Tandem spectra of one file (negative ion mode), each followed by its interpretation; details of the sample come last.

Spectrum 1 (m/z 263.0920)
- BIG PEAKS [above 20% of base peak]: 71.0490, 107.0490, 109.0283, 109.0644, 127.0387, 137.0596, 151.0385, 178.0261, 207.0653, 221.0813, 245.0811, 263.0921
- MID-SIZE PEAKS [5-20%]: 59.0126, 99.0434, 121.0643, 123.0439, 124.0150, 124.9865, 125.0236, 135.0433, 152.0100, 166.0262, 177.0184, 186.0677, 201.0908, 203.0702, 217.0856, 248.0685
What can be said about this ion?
Ion formula C14H15O5-; adduct and structure open.

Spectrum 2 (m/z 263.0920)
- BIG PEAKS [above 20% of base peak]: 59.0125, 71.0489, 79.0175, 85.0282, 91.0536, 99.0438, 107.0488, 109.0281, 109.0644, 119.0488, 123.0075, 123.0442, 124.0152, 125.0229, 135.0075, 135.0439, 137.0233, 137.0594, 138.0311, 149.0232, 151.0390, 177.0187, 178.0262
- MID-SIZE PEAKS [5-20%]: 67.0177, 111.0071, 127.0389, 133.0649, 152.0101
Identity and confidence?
Ion formula C14H15O5-; adduct and structure open.

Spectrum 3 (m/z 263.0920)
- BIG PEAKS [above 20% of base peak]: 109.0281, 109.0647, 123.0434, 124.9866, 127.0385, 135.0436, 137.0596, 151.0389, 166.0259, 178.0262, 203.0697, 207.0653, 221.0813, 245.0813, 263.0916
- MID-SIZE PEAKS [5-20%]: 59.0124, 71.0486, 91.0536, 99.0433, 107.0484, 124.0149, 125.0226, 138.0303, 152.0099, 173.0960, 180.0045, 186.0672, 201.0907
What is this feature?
Ion formula C14H15O5-; adduct and structure open.

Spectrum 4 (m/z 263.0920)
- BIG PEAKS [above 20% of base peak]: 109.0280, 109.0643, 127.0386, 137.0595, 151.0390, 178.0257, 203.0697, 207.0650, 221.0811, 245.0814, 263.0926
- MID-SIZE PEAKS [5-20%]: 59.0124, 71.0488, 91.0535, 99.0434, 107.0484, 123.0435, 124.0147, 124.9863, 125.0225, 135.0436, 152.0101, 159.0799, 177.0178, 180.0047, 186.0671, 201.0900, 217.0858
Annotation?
Ion formula C14H15O5-; adduct and structure open.

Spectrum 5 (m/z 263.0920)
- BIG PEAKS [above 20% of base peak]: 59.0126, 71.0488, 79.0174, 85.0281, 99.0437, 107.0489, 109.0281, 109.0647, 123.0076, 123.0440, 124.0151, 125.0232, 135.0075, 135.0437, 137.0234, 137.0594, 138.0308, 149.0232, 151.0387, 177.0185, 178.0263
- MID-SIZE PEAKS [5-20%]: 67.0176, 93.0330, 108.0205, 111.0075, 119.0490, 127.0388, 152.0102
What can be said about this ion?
Ion formula C14H15O5-; adduct and structure open.

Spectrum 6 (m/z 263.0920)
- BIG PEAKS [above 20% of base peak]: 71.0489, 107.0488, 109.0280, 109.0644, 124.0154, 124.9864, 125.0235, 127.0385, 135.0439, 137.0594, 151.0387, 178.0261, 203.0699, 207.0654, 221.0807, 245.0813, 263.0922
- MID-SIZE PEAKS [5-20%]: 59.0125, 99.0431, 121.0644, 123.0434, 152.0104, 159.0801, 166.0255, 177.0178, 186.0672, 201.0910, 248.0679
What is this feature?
Ion formula C14H15O5-; adduct and structure open.

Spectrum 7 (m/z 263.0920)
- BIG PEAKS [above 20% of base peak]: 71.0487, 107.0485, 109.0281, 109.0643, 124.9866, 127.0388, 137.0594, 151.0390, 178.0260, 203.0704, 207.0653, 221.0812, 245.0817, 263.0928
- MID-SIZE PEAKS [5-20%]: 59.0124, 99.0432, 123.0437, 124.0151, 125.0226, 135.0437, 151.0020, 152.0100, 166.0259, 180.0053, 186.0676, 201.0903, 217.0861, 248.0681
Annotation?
Ion formula C14H15O5-; adduct and structure open.

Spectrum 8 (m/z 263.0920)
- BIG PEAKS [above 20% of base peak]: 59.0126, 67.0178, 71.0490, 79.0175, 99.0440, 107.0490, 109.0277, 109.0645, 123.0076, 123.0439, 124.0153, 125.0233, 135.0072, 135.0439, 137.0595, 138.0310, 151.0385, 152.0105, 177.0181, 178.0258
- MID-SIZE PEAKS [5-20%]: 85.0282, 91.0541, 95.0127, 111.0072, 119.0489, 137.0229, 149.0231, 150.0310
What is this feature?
Ion formula C14H15O5-; adduct and structure open.

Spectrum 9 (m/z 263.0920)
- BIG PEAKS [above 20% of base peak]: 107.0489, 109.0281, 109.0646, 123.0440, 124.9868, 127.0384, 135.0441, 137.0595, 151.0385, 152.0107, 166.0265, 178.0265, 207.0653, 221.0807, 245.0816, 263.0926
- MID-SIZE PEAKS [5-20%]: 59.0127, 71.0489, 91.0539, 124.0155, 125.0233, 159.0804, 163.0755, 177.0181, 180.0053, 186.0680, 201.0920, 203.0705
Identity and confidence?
Ion formula C14H15O5-; adduct and structure open.

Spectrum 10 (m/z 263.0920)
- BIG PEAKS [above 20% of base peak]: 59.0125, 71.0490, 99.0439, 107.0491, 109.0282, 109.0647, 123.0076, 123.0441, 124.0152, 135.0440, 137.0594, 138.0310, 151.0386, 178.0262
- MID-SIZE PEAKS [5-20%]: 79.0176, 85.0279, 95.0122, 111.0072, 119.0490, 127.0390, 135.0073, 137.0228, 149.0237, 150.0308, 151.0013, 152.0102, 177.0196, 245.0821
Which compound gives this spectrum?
Ion formula C14H15O5-; adduct and structure open.

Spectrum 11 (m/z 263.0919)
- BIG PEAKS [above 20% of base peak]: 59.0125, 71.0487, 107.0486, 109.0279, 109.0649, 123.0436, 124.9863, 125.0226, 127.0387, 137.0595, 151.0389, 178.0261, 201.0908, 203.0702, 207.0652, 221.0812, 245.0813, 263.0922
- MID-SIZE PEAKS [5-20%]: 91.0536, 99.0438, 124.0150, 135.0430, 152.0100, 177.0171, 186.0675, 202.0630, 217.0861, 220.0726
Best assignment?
Ion formula C14H15O5-; adduct and structure open.

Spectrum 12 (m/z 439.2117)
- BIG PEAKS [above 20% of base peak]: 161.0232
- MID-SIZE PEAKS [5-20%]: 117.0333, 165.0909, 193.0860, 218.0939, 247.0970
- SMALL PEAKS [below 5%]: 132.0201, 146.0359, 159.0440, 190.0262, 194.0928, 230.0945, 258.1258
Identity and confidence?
Ion formula C26H31O6-; adduct and structure open.

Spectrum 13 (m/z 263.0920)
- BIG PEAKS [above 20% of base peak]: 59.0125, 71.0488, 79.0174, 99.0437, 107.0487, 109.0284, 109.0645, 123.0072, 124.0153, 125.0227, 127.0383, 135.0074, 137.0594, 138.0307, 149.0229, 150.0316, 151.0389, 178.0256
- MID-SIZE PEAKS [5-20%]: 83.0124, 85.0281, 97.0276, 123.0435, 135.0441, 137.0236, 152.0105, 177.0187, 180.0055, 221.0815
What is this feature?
Ion formula C14H15O5-; adduct and structure open.

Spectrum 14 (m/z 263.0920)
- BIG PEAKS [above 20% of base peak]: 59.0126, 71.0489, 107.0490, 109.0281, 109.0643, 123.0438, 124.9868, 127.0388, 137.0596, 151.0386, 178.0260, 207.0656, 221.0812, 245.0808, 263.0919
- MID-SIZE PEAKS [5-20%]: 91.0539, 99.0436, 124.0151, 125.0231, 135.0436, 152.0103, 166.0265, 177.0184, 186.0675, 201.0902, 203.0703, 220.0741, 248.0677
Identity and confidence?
Ion formula C14H15O5-; adduct and structure open.

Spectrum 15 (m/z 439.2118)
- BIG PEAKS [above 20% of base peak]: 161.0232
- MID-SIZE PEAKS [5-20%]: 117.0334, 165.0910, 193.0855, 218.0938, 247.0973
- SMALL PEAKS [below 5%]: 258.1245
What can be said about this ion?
Ion formula C26H31O6-; adduct and structure open.

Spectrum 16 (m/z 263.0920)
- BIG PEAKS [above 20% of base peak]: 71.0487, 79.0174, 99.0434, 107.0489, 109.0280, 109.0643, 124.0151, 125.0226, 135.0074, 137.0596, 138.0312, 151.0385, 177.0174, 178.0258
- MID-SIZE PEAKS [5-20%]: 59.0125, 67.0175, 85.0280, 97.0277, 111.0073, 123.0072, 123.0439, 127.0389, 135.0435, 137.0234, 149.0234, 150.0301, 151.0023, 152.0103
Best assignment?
Ion formula C14H15O5-; adduct and structure open.

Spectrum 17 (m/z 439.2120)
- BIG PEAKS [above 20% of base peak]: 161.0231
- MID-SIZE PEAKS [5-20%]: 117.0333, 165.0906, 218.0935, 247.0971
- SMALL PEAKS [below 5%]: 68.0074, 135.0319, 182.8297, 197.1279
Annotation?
Ion formula C26H31O6-; adduct and structure open.

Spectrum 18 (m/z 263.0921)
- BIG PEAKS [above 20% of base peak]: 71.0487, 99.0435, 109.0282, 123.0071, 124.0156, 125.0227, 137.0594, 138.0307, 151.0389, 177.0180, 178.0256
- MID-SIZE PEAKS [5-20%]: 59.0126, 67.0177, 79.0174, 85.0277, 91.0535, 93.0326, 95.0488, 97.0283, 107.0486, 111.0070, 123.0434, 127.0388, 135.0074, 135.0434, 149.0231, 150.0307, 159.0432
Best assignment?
Ion formula C14H15O5-; adduct and structure open.

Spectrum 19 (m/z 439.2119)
- BIG PEAKS [above 20% of base peak]: 215.8204, 218.0936 [C13H14O3-•], 246.0889 [C14H14O4-•], 439.2122 [C26H31O6- precursor]
- MID-SIZE PEAKS [5-20%]: 304.2936, 341.1389 [C20H21O5- loss of C6H10O]
- SMALL PEAKS [below 5%]: 56.0606, 209.1160
Which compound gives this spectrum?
Ion C26H31O6-, likely [M-H]- of C26H32O6; structure open. Class: Isocoumarins and derivatives. Confidence 0.81.
Ranked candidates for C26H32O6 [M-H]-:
CCCCCc1cc2cc(O)cc(Oc3c(O)cc(OC)cc3CCCCC)c2c(=O)o1, p=0.12
none of these, p=0.88
